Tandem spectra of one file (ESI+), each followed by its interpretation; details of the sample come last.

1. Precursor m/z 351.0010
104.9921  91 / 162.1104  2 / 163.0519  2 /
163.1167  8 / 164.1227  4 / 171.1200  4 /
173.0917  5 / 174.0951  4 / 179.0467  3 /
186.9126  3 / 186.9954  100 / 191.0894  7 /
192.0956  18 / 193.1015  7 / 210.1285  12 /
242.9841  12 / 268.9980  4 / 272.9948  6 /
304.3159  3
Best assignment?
Likely salt cluster ion: C8H12O8Na5+. It comes off at 166 s.

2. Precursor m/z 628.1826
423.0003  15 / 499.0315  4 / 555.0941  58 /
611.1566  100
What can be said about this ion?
Losses from the precursor: NH3 to 611.1566. Formula candidates: C22H34N3O18+, score 0.37; C25H35NNaO16+, score 0.35; C20H39NO19P+, score 0.10. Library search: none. It comes off at 245 s.

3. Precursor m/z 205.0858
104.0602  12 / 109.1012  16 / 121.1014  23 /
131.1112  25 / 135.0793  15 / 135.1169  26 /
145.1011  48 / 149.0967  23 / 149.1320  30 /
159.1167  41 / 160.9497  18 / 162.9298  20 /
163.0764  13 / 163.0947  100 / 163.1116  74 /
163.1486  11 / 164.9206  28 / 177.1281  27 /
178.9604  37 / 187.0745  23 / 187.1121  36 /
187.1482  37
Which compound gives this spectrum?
Ion formula probably C12H13O3+. This scan alone may not settle the call. It comes off at 187 s.

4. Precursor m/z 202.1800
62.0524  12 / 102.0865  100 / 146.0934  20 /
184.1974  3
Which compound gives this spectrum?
Ion formula C11H24NO2+; adduct and structure open. This scan alone may not settle the call. Much of the strong signal is not assigned to this ion. It comes off at 168 s.

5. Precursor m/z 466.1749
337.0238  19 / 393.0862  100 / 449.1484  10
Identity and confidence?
Formula candidates: C28H24N3O4+, score 0.90. Top candidate: [M+H]+ of C28H23N3O4. Under C28H24N3O4+: fragments: 449.1484 C28H21N2O4+, 393.0862 C24H13N2O4+. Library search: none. It comes off at 190 s.

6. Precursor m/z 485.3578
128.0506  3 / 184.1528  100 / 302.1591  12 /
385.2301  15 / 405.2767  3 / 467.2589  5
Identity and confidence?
Ion formula probably C26H49N2O6+. This scan alone may not settle the call. Much of the strong signal is not assigned to this ion. It comes off at 209 s.

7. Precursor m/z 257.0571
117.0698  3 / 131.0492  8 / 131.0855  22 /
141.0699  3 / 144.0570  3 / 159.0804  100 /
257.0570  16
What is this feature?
Losses from the precursor: H3PO4 to 159.0804. By mass alone: 131.0855 C10H11+. Formula candidates: C11H14O5P+, score 0.49; C12H14ClO4+, score 0.23; C13H14KO3+, score 0.09. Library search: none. It comes off at 181 s.

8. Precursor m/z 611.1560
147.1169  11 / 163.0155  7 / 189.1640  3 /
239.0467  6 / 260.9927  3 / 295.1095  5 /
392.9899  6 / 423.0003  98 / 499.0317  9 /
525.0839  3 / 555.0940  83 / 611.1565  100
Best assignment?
Losses from the precursor: C4H8 to 555.0940. Formula candidates: C25H32NaO16+, score 0.69. Top candidate: [M+Na]+ of C25H32O16. Under C25H32NaO16+: fragments: 555.0940 C21H24NaO16+, 499.0317 C17H16NaO16+, 423.0003 C11H12NaO16+, 392.9899 C10H10NaO15+, 147.1169 C11H15+. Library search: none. It comes off at 249 s.

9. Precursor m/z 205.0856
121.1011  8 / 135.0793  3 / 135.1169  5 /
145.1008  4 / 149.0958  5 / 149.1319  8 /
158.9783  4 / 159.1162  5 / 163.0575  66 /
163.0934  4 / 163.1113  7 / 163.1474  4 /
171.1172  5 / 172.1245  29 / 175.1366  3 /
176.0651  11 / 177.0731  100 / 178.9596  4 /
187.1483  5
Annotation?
Ion formula probably C12H13O3+. This scan alone may not settle the call. It comes off at 233 s.

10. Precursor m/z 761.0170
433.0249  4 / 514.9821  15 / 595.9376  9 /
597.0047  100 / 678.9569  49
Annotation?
Likely salt cluster ion: C18H27O18Na10+. This scan alone may not settle the call. It comes off at 161 s.

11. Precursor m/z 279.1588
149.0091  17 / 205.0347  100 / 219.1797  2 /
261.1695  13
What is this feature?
Ion formula C16H23O4+; adduct and structure open. This scan alone may not settle the call. Much of the strong signal is not assigned to this ion. It comes off at 199 s.

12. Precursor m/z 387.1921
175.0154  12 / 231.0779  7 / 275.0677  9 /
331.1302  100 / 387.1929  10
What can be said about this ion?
Losses from the precursor: C4H8 to 331.1302. Formula candidates: C19H32O6P+, score 0.61; C24H28NaO3+, score 0.10. Under C19H32O6P+: fragment formulas: 331.1302 C15H24O6P+, 275.0677 C11H16O6P+, 231.0779 C10H16O4P+, 175.0154 C6H8O4P+. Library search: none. It comes off at 253 s.

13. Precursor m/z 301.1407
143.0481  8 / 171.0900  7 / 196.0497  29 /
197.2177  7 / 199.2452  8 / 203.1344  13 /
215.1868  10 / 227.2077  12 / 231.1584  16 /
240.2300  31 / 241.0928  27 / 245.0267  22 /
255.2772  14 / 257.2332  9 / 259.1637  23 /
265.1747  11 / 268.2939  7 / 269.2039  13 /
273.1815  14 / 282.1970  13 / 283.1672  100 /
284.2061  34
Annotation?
Ion formula C16H22NaO4+; adduct and structure open. This ion alone may not settle the call. It comes off at 175 s.

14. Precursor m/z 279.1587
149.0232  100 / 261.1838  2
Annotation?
C16H23O4+; most likely C16H22O4 as [M+H]+. No structure assigned. It comes off at 229 s.
Chance of each structure for C16H22O4 [M+H]+: Dibutyl phthalate, CCCCOC(=O)c1ccccc1C(=O)OCCCC: 35%; Diisobutyl phthalate, CC(C)COC(=O)c1ccccc1C(=O)OCC(C)C: 6%; Octyl hydrogen phthalate, CCCCCCCCOC(=O)c1ccccc1C(=O)O: 5%; none of these: 54%
Annotated peaks: 149.0232 C8H5O3+

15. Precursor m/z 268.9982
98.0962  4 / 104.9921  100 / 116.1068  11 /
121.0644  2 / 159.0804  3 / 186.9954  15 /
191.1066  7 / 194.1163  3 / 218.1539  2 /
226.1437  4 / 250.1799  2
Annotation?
Likely salt cluster ion: C6H9O6Na4+. It comes off at 170 s.

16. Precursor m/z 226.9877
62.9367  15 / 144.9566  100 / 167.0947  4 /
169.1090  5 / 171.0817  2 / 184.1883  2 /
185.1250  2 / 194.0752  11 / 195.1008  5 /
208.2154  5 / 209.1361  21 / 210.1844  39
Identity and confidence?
Likely salt cluster ion: C4H7O5Na4+. This scan alone may not settle the call. It comes off at 167 s.

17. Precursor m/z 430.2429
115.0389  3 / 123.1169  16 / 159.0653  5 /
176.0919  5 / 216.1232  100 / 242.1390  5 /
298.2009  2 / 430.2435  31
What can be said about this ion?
[M+H]+ of C21H35NO8, probably COC(=O)CCC(=O)OCCN1C(C)(C)CC(OC(=O)CCC(=O)OC)CC1(C)C. Likely class: Carboxylic acids and derivatives. It comes off at 237 s.
Chance of each structure for C21H35NO8 [M+H]+: COC(=O)CCC(=O)OCCN1C(C)(C)CC(OC(=O)CCC(=O)OC)CC1(C)C: 76%; none of these: 24%
Annotated peaks: 123.1169 C9H15+; 159.0653 C7H11O4+ (*CCOC(=O)CCC(=O)OC); 176.0919 C7H14NO4+; 216.1232 C10H18NO4+; 242.1390 C12H20NO4+; 430.2435 precursor

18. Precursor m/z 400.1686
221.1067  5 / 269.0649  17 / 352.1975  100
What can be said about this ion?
Ion formula probably C21H26N3O3S+. This scan alone may not settle the call. Much of the strong signal is not assigned to this ion. It comes off at 174 s.

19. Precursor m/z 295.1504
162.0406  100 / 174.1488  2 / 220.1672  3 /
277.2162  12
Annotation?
By mass alone: 162.0406 C6H4N5O+. Formula candidates: C12H27N2O2S2+, score 0.27. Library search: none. It comes off at 205 s.

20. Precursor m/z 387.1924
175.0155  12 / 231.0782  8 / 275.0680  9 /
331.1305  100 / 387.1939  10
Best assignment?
Losses from the precursor: C4H8 to 331.1305. Formula candidates: C19H32O6P+, score 0.41. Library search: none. It comes off at 232 s.

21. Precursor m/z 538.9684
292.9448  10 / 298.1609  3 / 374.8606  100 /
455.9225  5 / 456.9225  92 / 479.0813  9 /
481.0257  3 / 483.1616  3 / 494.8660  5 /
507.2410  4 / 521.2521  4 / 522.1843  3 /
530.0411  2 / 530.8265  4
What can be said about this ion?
Likely inorganic or metal-containing ion. This scan alone may not settle the call. It comes off at 169 s.

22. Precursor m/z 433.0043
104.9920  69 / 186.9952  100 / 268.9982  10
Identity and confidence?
Likely salt cluster ion: C10H15O10Na6+. It comes off at 161 s.

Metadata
Instrument: LTQ Velos ETD
Method: LC-MS/MS lipidomics, positive mode
Run type: pooled QC
Title: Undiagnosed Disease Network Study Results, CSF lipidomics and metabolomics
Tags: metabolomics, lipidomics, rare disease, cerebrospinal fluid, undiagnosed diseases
